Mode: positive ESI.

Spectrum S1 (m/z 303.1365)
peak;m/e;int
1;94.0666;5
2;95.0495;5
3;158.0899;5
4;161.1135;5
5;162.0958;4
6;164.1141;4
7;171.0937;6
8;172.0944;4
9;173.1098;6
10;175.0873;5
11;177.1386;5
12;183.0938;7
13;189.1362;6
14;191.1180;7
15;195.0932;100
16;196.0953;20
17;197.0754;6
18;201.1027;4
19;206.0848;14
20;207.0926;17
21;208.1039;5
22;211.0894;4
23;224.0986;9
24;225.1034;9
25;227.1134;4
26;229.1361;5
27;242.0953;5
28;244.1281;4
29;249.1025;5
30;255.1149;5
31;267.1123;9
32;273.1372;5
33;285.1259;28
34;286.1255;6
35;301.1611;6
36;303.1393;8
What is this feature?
Tentative composition C16H19N2O4+. This scan alone may not settle the call. RT = 255 s

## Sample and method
Sample origin: Solanum tuberosum
MS platform: maXis Impact
Preparation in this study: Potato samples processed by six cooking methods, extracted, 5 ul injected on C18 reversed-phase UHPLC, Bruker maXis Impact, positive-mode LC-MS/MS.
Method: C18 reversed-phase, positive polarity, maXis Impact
Strain: All Blue
Flesh color: Purple
Material: potato tuber
Treatment: Chips
Dataset: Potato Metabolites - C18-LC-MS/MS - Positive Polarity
